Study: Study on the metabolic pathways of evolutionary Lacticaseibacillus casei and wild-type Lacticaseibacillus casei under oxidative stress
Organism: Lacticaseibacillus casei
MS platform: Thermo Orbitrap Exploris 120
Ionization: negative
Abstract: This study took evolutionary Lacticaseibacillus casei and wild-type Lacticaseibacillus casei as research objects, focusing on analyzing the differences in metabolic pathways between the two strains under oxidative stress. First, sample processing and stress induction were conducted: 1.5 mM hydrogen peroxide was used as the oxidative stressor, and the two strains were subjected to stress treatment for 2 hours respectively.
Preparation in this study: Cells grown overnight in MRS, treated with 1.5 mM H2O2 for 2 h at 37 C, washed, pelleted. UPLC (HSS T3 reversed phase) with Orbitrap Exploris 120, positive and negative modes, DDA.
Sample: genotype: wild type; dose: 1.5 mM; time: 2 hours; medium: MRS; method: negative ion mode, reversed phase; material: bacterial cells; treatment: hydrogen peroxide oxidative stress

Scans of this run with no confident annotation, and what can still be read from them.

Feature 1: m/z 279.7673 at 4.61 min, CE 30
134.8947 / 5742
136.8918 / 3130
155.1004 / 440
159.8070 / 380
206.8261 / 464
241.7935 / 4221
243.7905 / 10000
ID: Reads as inorganic or metal-containing ion.

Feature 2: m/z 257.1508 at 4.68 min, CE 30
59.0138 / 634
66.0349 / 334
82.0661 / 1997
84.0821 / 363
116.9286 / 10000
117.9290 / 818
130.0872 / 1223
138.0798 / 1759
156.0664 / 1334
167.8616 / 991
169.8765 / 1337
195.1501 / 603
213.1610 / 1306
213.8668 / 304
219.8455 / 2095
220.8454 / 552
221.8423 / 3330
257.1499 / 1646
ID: Ion formula probably C12H21N2O4-. Much of the strong signal is not assigned to this ion. The spectrum may be mixed.

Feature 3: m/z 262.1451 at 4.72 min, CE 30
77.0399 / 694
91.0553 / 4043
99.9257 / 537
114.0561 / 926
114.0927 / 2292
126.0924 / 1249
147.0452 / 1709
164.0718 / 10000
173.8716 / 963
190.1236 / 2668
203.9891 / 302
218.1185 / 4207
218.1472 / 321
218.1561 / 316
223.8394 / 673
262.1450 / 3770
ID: [M-H]- of C15H21NO3; probably Phe-C6:0, CCCCCC(=O)NC(Cc1ccccc1)C(=O)O or a near isomer. Likely class: Carboxylic acids and derivatives. The spectrum may be mixed.
Assigned peaks: 77.0399 C6H5- | 91.0553 C7H7- | 114.0561 C5H8NO2- | 114.0927 C6H12NO- | 126.0924 C7H12NO- | 147.0452 C9H7O2- | 164.0718 C9H10NO2- | 190.1236 C12H16NO- | 218.1185 C13H16NO2- | 262.1450 precursor
Candidates for C15H21NO3 [M-H]-, with the chance of each: Phe-C6:0, CCCCCC(=O)NC(Cc1ccccc1)C(=O)O: 0.48 | 2-(4-methylpentanoylamino)-3-phenylpropanoic acid, CC(C)CCC(=O)NC(Cc1ccccc1)C(=O)O: 0.05 | not listed: 0.47

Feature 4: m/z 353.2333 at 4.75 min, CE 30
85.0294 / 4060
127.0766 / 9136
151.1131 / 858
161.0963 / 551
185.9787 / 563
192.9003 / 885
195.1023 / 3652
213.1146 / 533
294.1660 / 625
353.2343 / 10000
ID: Tentatively the lipid FA 20:3;O3 (C20H34O5, [M-H]-).
Assigned peaks: 85.0294 C4H5O2- | 127.0766 C7H11O2- | 151.1131 C10H15O- | 161.0963 C11H13O- | 195.1023 C11H15O3- | 353.2343 precursor

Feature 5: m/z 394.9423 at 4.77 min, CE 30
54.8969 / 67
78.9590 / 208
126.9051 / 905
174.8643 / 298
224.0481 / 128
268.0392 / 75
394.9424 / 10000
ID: Reads as inorganic or metal-containing ion.

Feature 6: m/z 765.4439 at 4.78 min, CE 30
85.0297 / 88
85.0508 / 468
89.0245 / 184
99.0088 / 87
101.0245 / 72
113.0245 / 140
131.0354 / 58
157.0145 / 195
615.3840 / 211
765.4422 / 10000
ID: The ion is C41H65O13-.
Assigned peaks: 85.0297 C4H5O2- | 89.0245 C3H5O3- | 99.0088 C4H3O3- | 101.0245 C4H5O3- | 113.0245 C5H5O3- | 131.0354 C5H7O4- | 157.0145 C6H5O5- | 765.4422 precursor

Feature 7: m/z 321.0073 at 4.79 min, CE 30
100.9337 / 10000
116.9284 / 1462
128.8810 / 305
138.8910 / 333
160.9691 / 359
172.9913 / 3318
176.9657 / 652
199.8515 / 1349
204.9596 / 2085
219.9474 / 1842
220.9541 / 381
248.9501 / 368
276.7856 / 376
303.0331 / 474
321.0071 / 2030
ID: Reads as inorganic or metal-containing ion.

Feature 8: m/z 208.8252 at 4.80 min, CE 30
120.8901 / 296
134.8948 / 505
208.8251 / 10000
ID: Reads as inorganic or metal-containing ion. A better scan would help confirm this.

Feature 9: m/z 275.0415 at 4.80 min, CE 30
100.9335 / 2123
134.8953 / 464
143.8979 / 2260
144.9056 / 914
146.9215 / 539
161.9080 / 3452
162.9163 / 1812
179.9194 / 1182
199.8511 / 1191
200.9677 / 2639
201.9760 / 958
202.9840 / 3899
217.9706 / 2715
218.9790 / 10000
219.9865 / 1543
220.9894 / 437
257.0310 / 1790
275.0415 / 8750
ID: Reads as inorganic or metal-containing ion.

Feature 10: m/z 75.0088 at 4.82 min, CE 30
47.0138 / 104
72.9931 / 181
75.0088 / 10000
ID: The ion is C2H3O3-. Possibly formed in the source.

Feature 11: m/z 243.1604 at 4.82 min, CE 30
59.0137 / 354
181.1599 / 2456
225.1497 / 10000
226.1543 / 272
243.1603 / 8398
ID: [M-H]- of C13H24O4; probably Brassylic acid, O=C(O)CCCCCCCCCCCC(=O)O or a near isomer.
Assigned peaks: 181.1599 C12H21O- | 225.1497 C13H21O3- | 243.1603 precursor
Candidates for C13H24O4 [M-H]-, with the chance of each: Brassylic acid, O=C(O)CCCCCCCCCCCC(=O)O: 0.86 | not listed: 0.14

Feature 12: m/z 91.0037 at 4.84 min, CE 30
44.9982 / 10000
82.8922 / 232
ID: The ion is C2H3O4-. A better scan would help confirm this.
Assigned peaks: 44.9982 CHO2-

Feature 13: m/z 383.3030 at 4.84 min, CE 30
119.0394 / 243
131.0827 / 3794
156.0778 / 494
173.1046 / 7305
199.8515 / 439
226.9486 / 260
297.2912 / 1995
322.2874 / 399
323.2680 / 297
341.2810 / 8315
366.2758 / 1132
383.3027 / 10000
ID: [M-H]- of C20H40N4O3; a weak lead is C14:0 N-Acyl Arginine, CCCCCCCCCCCCCC(=O)NC(CCCN=C(N)N)C(=O)O or something close to it.
Assigned peaks: 131.0827 C5H11N2O2- | 156.0778 C6H10N3O2- | 173.1046 C6H13N4O2- | 297.2912 C18H37N2O- | 322.2874 C19H36N3O- | 341.2810 C19H37N2O3- | 366.2758 C20H36N3O3- | 383.3027 precursor
Candidates for C20H40N4O3 [M-H]-, with the chance of each: C14:0 N-Acyl Arginine, CCCCCCCCCCCCCC(=O)NC(CCCN=C(N)N)C(=O)O: 0.17 | 2-amino-5-[carbamimidoyl(tetradecanoyl)amino]pentanoic acid, CCCCCCCCCCCCCC(=O)N(CCCC(N)C(=O)O)C(=N)N: 0.04 | not listed: 0.79

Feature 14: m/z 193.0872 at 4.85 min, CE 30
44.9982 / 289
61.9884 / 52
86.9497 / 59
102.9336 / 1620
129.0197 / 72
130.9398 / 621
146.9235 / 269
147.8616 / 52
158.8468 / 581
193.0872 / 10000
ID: Reads as inorganic or metal-containing ion. The spectrum may be mixed.

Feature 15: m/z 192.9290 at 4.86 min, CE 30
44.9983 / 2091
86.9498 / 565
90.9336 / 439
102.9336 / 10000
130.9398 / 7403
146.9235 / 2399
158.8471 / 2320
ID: Reads as inorganic or metal-containing ion. The spectrum may be mixed.
